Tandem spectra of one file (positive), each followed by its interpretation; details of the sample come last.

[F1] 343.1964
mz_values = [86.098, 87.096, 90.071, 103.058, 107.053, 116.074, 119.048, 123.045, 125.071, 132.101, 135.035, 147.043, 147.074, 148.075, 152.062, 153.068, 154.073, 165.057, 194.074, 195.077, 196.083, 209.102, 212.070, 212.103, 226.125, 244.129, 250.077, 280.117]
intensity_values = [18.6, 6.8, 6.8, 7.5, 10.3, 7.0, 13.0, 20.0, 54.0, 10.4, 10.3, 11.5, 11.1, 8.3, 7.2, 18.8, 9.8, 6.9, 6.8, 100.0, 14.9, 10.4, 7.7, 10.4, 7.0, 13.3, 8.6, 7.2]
ann = ["", "", "", "", "", "", "C8H7O+", "C7H7O2+", "C6H9N2O+", "C6H14NO2+", "", "C9H7O2+", "", "C9H10NO+", "", "", "", "", "", "C9H11N2O3+", "", "C9H13N4O2+", "", "C9H14N3O3+", "", "C10H18N3O4+ (loss of C5H9NO)", "", ""]
Annotation: Tentative composition C15H27N4O5+. A better scan would help confirm this. (p = 0.50). Eluted at 0.5 min.
Structure candidates for C15H26N4O5 [M+H]+, most likely first: Val-Pro-Gln, CC(C)C(N)C(=O)N1CCCC1C(=O)NC(CCC(N)=O)C(=O)O (24%) | other (76%)

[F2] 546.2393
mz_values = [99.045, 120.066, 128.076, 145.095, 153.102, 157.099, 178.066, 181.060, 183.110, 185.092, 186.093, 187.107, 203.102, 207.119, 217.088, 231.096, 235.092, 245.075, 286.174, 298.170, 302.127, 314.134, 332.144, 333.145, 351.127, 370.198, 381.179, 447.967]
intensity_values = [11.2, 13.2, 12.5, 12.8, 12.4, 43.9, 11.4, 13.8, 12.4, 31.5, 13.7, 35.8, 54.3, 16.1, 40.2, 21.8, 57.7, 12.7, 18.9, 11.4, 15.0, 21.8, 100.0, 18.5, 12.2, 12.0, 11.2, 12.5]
ann = ["", "C4H10NO3+", "", "", "C8H13N2O+", "", "", "C8H9N2O3+", "C4H15N4O4+", "C8H13N2O3+", "", "C8H15N2O3+", "C8H15N2O4+", "", "", "C9H15N2O5+", "C8H15N2O6+", "C9H13N2O6+", "C13H24N3O4+", "C9H24N5O6+", "C7H20N5O8+", "C13H20N3O6+", "C13H22N3O7+", "", "", "C17H28N3O6+", "", ""]
Annotation: Likely formula C22H35N5O11 ([M+H]+, ion C22H36N5O11+). A better scan would help confirm this. (p = 0.79). Eluted at 2.6 min.
Structure candidates for C22H35N5O11 [M+H]+, most likely first: CC(C)C(NC(=O)C(N)CC(=O)O)C(=O)N1CCCC1C(=O)NC(CO)C(=O)NC(CCC(=O)O)C(=O)O (in silico) (15%) | other (85%)

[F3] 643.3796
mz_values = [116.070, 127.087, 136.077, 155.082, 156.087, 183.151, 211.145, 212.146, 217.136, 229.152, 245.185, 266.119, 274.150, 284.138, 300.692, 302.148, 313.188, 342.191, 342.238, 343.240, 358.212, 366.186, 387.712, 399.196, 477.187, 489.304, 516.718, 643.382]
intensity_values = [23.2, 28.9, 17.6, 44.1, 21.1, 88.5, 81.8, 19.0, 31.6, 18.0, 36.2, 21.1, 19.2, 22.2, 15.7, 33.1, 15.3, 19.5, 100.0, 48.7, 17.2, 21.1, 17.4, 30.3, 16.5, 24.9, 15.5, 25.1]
ann = ["C5H10NO2+", "C6H11N2O+", "", "C7H11N2O2+", "", "", "C11H19N2O2+", "", "", "", "C12H25N2O3+", "C17H16NO2+", "C10H20N5O4+", "C16H18N3O2+", "", "C16H20N3O3+", "", "", "C17H32N3O4+", "", "", "", "", "C16H27N6O6+", "", "", "", "precursor"]
Annotation: Tentative composition C33H51N6O7+. (p = 0.81). Eluted at 4.4 min.
Structure candidates for C33H50N6O7 [M+H]+, most likely first: CCC(C)C(NC(=O)C(NC(=O)C1CCCN1C(=O)C(Cc1ccccc1)NC(=O)C1CCCN1C(=O)CN)C(C)CC)C(=O)O (10%) | CCC(C)C(NC(=O)C1CCCN1C(=O)C(Cc1ccccc1)NC(=O)C1CCCN1C(=O)CN)C(=O)NC(CC(C)C)C(=O)O (10%) | other (80%)

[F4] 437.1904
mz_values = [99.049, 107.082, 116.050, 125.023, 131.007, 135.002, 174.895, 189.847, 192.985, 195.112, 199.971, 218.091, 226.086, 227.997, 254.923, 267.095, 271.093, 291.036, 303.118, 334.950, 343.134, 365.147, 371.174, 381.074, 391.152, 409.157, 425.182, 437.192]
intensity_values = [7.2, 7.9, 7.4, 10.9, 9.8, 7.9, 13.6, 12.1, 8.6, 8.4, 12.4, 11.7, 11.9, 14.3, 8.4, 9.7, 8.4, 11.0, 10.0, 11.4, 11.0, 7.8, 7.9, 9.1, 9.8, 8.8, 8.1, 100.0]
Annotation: Tentative composition C24H30NaO6+. Another ion of the same compound would help confirm this. Eluted at 6.1 min.

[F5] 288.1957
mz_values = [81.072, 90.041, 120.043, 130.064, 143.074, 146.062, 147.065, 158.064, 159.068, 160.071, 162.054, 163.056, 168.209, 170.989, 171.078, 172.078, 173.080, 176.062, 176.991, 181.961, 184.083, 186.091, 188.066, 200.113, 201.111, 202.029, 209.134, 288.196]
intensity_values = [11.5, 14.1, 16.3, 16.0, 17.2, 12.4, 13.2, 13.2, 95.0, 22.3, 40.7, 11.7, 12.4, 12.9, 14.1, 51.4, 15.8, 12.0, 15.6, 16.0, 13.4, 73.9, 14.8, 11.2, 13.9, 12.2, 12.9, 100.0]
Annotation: Composition C18H26NO2+; not identified further. Eluted at 6.3 min.

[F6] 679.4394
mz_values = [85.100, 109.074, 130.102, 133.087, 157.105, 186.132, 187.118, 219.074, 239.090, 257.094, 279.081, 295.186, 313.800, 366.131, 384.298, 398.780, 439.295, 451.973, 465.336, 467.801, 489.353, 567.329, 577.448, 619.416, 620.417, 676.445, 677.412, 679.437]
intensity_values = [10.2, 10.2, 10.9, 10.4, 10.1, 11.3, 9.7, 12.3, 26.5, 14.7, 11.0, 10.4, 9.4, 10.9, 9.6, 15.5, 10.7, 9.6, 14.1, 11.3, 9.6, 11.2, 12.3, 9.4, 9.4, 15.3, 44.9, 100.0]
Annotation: Mass differences fit C2H4O2 to 619.416. Low-mass fragments fit 85.100 C6H13+. Eluted at 10.1 min.

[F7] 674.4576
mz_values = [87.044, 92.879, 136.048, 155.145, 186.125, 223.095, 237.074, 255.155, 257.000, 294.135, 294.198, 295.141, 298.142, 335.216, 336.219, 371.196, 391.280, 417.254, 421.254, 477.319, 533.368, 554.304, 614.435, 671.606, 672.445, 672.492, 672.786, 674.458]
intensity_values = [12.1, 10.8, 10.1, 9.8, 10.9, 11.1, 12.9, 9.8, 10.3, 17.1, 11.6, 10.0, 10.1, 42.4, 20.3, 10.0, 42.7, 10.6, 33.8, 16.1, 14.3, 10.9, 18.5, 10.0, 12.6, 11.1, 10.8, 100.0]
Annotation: Mass differences fit C2H4O2 to 614.435. Low-mass fragments fit 87.044 C4H7O2+. Eluted at 10.2 min.

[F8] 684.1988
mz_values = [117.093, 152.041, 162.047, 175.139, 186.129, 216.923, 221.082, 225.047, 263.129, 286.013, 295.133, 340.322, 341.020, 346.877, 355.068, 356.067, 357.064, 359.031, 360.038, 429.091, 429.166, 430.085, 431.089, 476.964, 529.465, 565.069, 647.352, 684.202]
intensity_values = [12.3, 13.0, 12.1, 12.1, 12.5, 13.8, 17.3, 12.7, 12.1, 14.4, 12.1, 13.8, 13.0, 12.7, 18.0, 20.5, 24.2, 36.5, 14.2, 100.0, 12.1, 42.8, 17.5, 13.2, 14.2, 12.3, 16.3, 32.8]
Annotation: Reads as siloxane background ion. A better scan would help confirm this. (p = 0.93). Eluted at 11.6 min.

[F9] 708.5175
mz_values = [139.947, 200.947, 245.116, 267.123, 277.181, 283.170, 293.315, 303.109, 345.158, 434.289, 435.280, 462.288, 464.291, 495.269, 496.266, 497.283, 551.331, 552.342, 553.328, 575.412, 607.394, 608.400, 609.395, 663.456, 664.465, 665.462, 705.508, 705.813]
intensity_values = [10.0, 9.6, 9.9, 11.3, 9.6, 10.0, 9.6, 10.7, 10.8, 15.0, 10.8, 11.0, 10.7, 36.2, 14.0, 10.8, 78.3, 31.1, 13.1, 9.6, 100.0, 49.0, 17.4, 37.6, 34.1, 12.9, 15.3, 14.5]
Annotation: Mass differences fit C2H7N to 663.456. Formula candidates: C37H75NO9P+ (score 0.43, explains 85%). Eluted at 13.1 min.

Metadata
Sample origin: Staphylococcus aureus
Mass spectrometer: maXis
Preparation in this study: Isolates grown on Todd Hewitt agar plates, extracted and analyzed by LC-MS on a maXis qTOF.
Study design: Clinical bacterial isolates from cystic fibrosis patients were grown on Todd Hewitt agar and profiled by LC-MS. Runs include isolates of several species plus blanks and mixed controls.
Medium: Todd Hewitt agar
Material: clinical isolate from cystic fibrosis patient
Project: CF Strains Todd Hewitt Agar
Keywords: Cystic fibrosis, bacterial isolates
